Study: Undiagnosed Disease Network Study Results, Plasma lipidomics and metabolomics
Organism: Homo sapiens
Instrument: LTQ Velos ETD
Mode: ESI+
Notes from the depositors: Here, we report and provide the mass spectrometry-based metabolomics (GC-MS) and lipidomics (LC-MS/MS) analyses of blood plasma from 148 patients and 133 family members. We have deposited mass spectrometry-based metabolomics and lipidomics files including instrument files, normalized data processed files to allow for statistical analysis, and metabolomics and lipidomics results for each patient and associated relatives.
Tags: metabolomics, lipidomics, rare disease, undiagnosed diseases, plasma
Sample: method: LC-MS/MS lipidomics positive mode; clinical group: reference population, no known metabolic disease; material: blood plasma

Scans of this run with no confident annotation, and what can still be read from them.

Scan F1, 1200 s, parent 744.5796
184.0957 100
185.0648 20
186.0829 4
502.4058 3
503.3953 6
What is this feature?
A weak lead: PC O-34:3, C42H80NO7P, [M+H]+. The selected precursor is its M+2 isotope peak.

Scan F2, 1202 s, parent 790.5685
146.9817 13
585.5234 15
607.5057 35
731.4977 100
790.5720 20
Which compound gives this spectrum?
Ion C44H82NNaO7P+, likely [M+Na]+ of C44H82NO7P; structure open. Class: Glycerophospholipids.
Peaks:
- 790.5720: C44H82NNaO7P+ (precursor)
- 731.4977: C41H73NaO7P+ loss of C3H9N
- 585.5234: C39H69O3+
- 146.9817: C2H5NaO4P+

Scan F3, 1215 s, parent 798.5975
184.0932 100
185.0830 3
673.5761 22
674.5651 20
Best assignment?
Ion formula probably C45H85NO8P+. A better scan would help confirm this.

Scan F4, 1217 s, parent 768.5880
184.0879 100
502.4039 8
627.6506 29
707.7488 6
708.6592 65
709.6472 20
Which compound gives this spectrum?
Ion formula probably C44H83NO7P+. Some main peaks are unassigned, so the spectrum may be mixed.

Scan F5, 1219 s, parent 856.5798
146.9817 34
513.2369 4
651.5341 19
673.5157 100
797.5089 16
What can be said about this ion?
A weak lead: PC 40:6, C48H84NO8P, [M+Na]+.
Peaks:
- 797.5089: C45H75NaO8P+ loss of C3H9N
- 651.5341: C43H71O4+
- 146.9817: C2H5NaO4P+

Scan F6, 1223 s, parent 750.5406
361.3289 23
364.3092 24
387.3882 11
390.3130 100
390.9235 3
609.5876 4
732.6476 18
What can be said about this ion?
A weak lead: PE 38:4, C43H78NO8P, [M+H-H2O]+.
Peaks:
- 390.3130: C21H45NO3P+

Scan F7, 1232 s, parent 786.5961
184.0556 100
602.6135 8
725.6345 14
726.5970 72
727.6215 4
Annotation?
Ion formula probably C44H85NO8P+. A better scan would help confirm this. Some main peaks are unassigned, so the spectrum may be mixed.

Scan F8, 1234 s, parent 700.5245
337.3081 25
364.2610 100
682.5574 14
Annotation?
Ion formula probably C39H75NO7P+. Class: Glycerophospholipids.
Peaks:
- 364.2610: C18H39NO4P+

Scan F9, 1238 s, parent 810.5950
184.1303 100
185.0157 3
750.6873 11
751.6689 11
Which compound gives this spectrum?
Ion formula probably C46H85NO8P+. A better scan would help confirm this. Some main peaks are unassigned, so the spectrum may be mixed.

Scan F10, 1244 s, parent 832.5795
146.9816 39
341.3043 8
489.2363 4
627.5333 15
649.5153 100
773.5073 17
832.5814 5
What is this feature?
A weak lead: PC 38:4, C46H84NO8P, [M+Na]+.
Peaks:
- 832.5814: C46H84NNaO8P+ (precursor)
- 773.5073: C43H75NaO8P+ loss of C3H9N
- 489.2363: C25H39NaO6P+
- 341.3043: C21H41O3+
- 146.9816: C2H5NaO4P+

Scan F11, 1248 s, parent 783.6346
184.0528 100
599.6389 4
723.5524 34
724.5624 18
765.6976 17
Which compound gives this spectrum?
Likely the lipid SM 40:3;O2 (C45H87N2O6P, [M+H]+). A better scan would help confirm this.
Peaks:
- 724.5624: C42H79NO6P+ loss of C3H9N
- 723.5524: C42H78NO6P+•

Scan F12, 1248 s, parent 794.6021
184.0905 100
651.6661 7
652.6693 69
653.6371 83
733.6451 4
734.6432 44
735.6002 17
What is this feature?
Ion formula probably C46H85NO7P+. A better scan would help confirm this. Some main peaks are unassigned, so the spectrum may be mixed.

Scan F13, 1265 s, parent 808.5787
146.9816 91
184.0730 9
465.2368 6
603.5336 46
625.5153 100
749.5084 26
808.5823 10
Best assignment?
Ion C44H84NNaO8P+, likely [M+Na]+ of C44H84NO8P; structure open. Class: Glycerophospholipids.
Peaks:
- 808.5823: C44H84NNaO8P+ (precursor)
- 749.5084: C41H75NaO8P+ loss of C3H9N
- 603.5336: C39H71O4+
- 465.2368: C23H39NaO6P+
- 146.9816: C2H5NaO4P+

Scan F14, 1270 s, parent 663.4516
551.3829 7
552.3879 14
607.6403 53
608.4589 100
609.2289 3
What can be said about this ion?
The ion is C42H64O4P+. A better scan would help confirm this. Some main peaks are unassigned, so the spectrum may be mixed.

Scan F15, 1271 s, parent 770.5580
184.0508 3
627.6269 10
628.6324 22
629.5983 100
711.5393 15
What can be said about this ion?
Ion formula probably C43H79NO8P+. The selected precursor is its M+2 isotope peak.

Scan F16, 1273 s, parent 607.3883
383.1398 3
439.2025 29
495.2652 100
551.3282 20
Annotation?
Ion C38H56O4P+, likely [M+H]+ of C38H55O4P; structure open. Class: Organic phosphoric acids and derivatives.
Peaks:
- 551.3282: C34H48O4P+ loss of C4H8
- 495.2652: C30H40O4P+
- 439.2025: C26H32O4P+
Structure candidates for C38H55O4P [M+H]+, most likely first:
- CC(C)(C)c1ccc(OP(=O)(Oc2ccc(C(C)(C)C)cc2C(C)(C)C)Oc2ccc(C(C)(C)C)cc2C(C)(C)C)cc1 (in silico), p=16%
- (2-tert-butylphenyl) bis(2,4-ditert-butylphenyl) phosphate, CC(C)(C)c1ccc(OP(=O)(Oc2ccccc2C(C)(C)C)Oc2ccc(C(C)(C)C)cc2C(C)(C)C)c(C(C)(C)C)c1, p=4%
- none of these, p=80%

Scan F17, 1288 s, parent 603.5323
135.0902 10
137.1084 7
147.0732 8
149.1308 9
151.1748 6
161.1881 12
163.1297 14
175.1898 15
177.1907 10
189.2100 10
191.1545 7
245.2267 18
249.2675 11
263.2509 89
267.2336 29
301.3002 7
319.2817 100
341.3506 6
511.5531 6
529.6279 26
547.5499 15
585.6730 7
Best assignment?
Ion formula probably C39H71O4+.

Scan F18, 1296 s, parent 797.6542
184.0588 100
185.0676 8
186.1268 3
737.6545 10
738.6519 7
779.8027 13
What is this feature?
Ion formula probably C46H90N2O6P+. A better scan would help confirm this.

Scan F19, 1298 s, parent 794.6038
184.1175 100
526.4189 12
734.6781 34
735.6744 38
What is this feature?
Ion formula probably C46H85NO7P+. A better scan would help confirm this. Some main peaks are unassigned, so the spectrum may be mixed.

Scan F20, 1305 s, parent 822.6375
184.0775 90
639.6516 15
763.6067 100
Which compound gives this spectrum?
Ion formula probably C48H89NO7P+. A better scan would help confirm this.

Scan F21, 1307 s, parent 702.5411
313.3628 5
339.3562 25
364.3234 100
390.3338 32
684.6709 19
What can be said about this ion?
The ion is C39H77NO7P+. Class: Glycerophospholipids. A better scan would help confirm this.

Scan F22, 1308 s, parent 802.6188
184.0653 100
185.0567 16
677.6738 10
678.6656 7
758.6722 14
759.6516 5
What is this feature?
Ion formula probably C45H87NO8P+. The selected precursor is its M+2 isotope peak.
